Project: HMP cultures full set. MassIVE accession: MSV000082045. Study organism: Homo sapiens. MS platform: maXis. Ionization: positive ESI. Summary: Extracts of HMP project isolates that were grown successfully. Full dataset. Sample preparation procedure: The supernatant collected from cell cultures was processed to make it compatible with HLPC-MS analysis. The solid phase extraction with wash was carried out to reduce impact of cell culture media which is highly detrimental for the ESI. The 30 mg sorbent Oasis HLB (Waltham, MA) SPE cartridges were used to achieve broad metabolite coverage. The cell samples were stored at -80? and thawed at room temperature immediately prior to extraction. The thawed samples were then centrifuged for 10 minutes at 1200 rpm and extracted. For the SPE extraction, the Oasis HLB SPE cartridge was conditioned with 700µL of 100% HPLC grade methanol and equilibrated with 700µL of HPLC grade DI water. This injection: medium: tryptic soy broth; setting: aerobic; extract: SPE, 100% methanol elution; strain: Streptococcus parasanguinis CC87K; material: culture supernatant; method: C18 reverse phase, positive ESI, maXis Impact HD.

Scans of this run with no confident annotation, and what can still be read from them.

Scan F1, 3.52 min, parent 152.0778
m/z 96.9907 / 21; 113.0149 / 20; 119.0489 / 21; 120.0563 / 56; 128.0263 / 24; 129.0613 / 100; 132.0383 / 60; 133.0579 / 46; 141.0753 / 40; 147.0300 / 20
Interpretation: Unknown.

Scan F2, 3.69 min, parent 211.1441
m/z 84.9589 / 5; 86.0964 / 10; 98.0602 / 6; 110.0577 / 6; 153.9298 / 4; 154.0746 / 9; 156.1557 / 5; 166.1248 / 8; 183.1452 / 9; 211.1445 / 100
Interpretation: Tentatively Cyclo(proline-leucine), CC(C)CC1NC(=O)C2CCCN2C1=O or a related isomer (C11H18N2O2, [M+H]+).

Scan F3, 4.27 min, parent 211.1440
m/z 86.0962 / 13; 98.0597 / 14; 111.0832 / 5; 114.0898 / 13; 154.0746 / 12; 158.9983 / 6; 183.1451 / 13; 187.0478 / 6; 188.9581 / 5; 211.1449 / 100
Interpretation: Tentatively Cyclo(proline-leucine), CC(C)CC1NC(=O)C2CCCN2C1=O or a related isomer (C11H18N2O2, [M+H]+).

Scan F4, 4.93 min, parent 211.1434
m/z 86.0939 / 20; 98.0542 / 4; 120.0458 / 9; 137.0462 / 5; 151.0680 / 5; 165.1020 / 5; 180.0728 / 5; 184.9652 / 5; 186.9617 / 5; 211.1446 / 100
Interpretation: Ion formula probably C11H19N2O2+.

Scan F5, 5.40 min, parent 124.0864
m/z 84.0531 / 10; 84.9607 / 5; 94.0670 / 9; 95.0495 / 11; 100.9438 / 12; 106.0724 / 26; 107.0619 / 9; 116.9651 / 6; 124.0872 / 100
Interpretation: Likely formula C6H9N3 ([M+H]+, ion C6H10N3+).

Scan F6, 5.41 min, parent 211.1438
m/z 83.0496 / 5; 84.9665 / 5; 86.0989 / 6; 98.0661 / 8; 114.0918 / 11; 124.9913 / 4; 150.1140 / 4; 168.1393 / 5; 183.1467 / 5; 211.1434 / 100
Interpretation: Tentatively Cyclo(proline-leucine), CC(C)CC1NC(=O)C2CCCN2C1=O or a related isomer (C11H18N2O2, [M+H]+).

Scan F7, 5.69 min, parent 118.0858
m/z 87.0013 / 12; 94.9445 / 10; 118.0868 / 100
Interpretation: Ion formula probably C5H12NO2+. This scan alone may not settle the call.

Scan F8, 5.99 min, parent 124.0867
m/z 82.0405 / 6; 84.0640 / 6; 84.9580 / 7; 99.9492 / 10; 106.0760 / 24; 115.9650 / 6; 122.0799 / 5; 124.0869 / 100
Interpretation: Ion formula probably C6H10N3+.

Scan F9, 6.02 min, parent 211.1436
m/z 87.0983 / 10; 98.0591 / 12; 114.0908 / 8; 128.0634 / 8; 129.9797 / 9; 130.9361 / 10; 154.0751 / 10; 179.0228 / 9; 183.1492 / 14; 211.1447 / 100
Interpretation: Tentatively Cyclo(proline-leucine), CC(C)CC1NC(=O)C2CCCN2C1=O or a related isomer (C11H18N2O2, [M+H]+).

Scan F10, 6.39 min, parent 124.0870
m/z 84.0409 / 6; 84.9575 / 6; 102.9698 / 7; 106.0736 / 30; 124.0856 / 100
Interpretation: Likely formula C6H9N3 ([M+H]+, ion C6H10N3+).

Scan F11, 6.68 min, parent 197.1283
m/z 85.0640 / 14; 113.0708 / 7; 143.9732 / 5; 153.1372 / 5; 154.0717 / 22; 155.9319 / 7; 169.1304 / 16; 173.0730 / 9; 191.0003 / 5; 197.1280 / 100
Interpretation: Likely formula C10H16N2O2 ([M+H]+, ion C10H17N2O2+).

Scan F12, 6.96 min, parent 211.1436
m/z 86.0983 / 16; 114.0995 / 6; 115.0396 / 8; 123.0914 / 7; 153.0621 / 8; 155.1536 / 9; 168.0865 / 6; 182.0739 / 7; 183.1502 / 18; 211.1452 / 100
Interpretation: Likely formula C11H18N2O2 ([M+H]+, ion C11H19N2O2+).

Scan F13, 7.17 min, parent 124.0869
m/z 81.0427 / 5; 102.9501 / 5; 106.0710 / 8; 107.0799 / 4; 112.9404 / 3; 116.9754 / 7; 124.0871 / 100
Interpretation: Likely formula C6H9N3 ([M+H]+, ion C6H10N3+).

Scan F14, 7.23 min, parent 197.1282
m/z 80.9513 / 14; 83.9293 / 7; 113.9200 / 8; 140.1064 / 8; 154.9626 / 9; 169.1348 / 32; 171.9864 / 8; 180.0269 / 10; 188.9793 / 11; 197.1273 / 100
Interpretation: Likely formula C10H16N2O2 ([M+H]+, ion C10H17N2O2+).

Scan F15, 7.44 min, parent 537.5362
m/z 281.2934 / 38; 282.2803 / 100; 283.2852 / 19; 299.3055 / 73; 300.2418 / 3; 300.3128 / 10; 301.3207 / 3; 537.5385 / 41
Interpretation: Tentatively N-[2-(hexadecanoylamino)ethyl]hexadecanamide, CCCCCCCCCCCCCCCC(=O)NCCNC(=O)CCCCCCCCCCCCCCC or a related isomer (C34H68N2O2, [M+H]+). Likely class: Fatty Acyls.
Fragment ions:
  537.5385 C34H69N2O2+ precursor
  299.3055 C18H39N2O+
  282.2803 C18H36NO+
  281.2934 C18H37N2+
Structure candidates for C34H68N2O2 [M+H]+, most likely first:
  N-[2-(hexadecanoylamino)ethyl]hexadecanamide, CCCCCCCCCCCCCCCC(=O)NCCNC(=O)CCCCCCCCCCCCCCC, p=0.66
  none of these, p=0.34

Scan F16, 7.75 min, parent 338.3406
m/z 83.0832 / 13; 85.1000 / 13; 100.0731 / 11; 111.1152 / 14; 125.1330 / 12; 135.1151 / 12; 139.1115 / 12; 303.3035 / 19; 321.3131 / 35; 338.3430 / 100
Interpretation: Probably FA 22:1 amide, C22H43NO, as [M+H]+.

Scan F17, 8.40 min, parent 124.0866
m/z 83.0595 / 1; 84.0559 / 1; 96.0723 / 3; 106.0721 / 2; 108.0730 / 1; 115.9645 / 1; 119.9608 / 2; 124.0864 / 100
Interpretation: Ion formula probably C6H10N3+.

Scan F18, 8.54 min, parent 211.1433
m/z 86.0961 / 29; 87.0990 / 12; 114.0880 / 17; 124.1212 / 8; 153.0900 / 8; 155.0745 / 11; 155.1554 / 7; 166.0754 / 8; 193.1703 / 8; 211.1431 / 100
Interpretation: Ion formula probably C11H19N2O2+.

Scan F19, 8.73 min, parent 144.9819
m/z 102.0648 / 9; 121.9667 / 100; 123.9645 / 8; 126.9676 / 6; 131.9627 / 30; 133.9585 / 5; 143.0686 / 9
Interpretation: Reads as inorganic or metal-containing ion.

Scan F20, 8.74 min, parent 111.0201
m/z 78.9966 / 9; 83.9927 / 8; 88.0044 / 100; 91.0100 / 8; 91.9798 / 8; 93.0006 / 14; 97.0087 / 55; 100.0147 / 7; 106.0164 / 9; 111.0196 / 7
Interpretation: Ion formula probably C2H8O3P+. This scan alone may not settle the call. Some main peaks are unassigned, so the spectrum may be mixed.

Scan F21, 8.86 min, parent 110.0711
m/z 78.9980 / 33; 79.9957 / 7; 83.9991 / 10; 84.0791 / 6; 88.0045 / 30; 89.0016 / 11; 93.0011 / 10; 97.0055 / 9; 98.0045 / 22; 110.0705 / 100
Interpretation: Composition C5H8N3+; not identified further. This scan alone may not settle the call.

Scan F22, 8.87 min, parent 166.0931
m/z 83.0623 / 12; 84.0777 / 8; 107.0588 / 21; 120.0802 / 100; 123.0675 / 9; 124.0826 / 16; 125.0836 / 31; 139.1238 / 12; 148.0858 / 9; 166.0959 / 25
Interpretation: Mass differences fit C2H2O to 124.0826.

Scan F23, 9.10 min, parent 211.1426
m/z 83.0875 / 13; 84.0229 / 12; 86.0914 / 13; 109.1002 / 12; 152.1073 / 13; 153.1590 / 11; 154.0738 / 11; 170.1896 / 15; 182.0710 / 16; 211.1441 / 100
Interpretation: Composition C11H19N2O2+; not identified further. This scan alone may not settle the call.

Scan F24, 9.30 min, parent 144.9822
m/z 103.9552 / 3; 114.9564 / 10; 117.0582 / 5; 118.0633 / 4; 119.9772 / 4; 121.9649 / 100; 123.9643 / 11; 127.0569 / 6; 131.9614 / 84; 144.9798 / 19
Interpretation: Reads as inorganic or metal-containing ion.

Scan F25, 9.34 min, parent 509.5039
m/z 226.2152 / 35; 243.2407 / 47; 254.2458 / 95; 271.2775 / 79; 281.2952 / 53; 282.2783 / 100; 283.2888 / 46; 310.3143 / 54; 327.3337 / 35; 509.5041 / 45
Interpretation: Likely formula C32H64N2O2 ([M+H]+, ion C32H65N2O2+). Likely class: Fatty Acyls. This scan alone may not settle the call.
Fragment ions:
  509.5041 C32H65N2O2+ precursor
  327.3337 C20H43N2O+
  282.2783 C18H36NO+
  281.2952 C18H37N2+
  254.2458 C16H32NO+
  243.2407 C14H31N2O+
  226.2152 C14H28NO+
Structure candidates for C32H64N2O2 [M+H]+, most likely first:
  N-[2-(tetradecanoylamino)ethyl]hexadecanamide, CCCCCCCCCCCCCCCC(=O)NCCNC(=O)CCCCCCCCCCCCC, p=0.45
  none of these, p=0.55

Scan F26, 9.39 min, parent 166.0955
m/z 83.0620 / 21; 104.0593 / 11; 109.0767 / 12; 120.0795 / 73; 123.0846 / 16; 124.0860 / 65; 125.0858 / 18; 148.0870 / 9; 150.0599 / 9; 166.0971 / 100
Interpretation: No annotation.

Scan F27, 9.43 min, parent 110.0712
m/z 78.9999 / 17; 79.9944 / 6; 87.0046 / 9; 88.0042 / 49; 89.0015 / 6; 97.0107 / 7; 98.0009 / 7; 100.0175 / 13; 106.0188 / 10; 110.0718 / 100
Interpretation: Composition C5H8N3+; not identified further. This scan alone may not settle the call.

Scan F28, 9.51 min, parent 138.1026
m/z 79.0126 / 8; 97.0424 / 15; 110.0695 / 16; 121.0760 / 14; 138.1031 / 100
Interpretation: Composition C7H12N3+; not identified further. This scan alone may not settle the call.

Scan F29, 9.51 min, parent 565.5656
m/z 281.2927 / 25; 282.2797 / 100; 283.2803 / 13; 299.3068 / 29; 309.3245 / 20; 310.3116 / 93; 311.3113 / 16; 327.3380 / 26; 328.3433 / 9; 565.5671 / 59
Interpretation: Likely N-[2-(hexadecanoylamino)ethyl]octadecanamide, CCCCCCCCCCCCCCCCCC(=O)NCCNC(=O)CCCCCCCCCCCCCCC or a close isomer (C36H72N2O2, [M+H]+).
Fragment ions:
  565.5671 C36H73N2O2+ precursor
  327.3380 C20H43N2O+
  310.3116 C20H40NO+
  309.3245 C20H41N2+
  299.3068 C18H39N2O+
  282.2797 C18H36NO+
  281.2927 C18H37N2+
Structure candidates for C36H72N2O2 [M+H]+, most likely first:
  N-[2-(hexadecanoylamino)ethyl]octadecanamide, CCCCCCCCCCCCCCCCCC(=O)NCCNC(=O)CCCCCCCCCCCCCCC, p=0.72
  none of these, p=0.28

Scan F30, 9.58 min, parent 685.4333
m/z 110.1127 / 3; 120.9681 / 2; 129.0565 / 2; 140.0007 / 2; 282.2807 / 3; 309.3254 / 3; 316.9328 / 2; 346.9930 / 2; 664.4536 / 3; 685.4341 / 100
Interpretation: Ion formula probably C42H63NaO4P+. This scan alone may not settle the call.
